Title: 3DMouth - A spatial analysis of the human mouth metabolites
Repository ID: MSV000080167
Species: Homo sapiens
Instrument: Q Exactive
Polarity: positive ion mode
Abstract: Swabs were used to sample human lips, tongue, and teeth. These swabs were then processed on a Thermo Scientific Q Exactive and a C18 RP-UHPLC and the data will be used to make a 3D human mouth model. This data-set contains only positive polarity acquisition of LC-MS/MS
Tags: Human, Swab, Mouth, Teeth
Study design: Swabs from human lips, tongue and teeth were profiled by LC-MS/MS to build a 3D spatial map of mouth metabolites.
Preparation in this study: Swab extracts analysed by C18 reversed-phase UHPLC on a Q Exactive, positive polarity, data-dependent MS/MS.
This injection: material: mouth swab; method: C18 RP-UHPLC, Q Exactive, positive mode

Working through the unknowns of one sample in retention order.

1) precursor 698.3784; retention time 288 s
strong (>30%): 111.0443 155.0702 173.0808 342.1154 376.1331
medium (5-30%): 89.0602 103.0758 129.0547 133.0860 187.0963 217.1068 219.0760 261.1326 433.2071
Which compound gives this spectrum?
Fragments with one fitting formula: 129.0547 C6H9O3+, 111.0443 C6H7O2+, 103.0758 C5H11O2+, 89.0602 C4H9O2+. Commonly read as 89.0602 (polyethylene glycol unit), though other structures fit. No formula scored well. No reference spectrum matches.

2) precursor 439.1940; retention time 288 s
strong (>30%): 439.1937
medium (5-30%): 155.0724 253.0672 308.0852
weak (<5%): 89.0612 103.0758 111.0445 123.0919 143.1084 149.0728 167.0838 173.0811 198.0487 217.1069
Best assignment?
Ion formula probably C20H32NaO9+. Another ion of the same compound would help confirm this.

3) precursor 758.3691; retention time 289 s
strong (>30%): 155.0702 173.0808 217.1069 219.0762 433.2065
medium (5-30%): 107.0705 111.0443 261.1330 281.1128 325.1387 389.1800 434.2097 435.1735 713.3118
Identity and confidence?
Precursor loses C2H7N to 713.3118. Fragments with one fitting formula: 111.0443 C6H7O2+, 107.0705 C4H11O3+. No formula scored well. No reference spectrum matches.
